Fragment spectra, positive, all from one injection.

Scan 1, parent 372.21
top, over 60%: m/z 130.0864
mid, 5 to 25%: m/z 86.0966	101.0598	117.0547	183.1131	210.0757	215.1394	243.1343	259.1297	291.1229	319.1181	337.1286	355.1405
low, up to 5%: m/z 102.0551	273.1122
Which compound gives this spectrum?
Small ions: 130.0864 C6H12NO2+, 117.0547 C5H9O3+, 101.0598 C5H9O2+, 86.0966 C5H12N+. Often a marker: 86.0966 (leucine or isoleucine immonium); isomers are possible. Retention 225 s.

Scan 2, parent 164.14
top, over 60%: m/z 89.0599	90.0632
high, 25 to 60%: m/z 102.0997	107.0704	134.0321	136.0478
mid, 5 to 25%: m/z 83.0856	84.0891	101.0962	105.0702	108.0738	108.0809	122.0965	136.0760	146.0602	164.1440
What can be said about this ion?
Small ions: 107.0704 C4H11O3+, 89.0599 C4H9O2+, 83.0856 C6H11+. Often a marker: 89.0599 (polyethylene glycol unit); isomers are possible. Retention 293 s.

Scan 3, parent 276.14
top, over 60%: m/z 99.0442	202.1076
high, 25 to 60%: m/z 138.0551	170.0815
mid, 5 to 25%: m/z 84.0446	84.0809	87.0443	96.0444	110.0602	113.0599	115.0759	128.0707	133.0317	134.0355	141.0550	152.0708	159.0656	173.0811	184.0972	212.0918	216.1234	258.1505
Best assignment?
Small ions: 115.0759 C6H11O2+, 110.0602 C6H8NO+, 96.0444 C5H6NO+, 84.0809 C5H10N+, 84.0446 C4H6NO+. Retention 134 s.

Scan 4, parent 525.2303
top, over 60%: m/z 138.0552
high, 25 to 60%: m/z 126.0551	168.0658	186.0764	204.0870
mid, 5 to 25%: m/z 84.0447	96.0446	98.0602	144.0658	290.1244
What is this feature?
Small ions: 168.0658 C8H10NO3+, 144.0658 C6H10NO3+, 138.0552 C7H8NO2+, 126.0551 C6H8NO2+, 98.0602 C5H8NO+, 96.0446 C5H6NO+, 84.0447 C4H6NO+. Retention 135 s.

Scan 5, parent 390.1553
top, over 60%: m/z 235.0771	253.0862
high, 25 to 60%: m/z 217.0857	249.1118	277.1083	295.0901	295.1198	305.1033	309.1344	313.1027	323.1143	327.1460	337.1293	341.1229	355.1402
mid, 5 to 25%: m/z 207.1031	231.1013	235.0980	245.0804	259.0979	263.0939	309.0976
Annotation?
No confident match or formula. Retention 290 s.

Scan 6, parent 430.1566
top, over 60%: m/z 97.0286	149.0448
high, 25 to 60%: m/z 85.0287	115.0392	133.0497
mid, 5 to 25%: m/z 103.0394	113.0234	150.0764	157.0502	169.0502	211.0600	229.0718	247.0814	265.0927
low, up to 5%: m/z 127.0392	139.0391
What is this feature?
Small ions: 157.0502 C7H9O4+, 150.0764 C5H12NO4+, 149.0448 C5H9O5+, 133.0497 C5H9O4+, 115.0392 C5H7O3+, 113.0234 C5H5O3+, 103.0394 C4H7O3+, 97.0286 C5H5O2+, 85.0287 C4H5O2+. Retention 46 s.

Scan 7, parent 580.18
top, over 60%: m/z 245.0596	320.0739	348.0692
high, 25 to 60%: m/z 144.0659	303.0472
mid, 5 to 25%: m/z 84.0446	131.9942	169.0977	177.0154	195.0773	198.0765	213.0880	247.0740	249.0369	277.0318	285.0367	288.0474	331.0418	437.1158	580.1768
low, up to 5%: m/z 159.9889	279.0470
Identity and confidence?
Small ions: 169.0977 C8H13N2O2+, 144.0659 C6H10NO3+, 84.0446 C4H6NO+. Retention 179 s.

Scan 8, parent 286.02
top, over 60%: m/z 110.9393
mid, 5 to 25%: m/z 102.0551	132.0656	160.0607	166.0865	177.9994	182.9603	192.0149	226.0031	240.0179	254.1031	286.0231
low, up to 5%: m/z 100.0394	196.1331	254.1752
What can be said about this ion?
Unassigned. Retention 244 s.

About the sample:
Source given for the study: environmental samples
Mass spectrometer: Q Exactive
Study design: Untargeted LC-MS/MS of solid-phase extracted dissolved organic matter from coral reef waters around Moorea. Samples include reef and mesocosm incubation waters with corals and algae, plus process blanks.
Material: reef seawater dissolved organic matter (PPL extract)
Extract: solid-phase extraction (PPL)
Setting: coral reef, Moorea
Data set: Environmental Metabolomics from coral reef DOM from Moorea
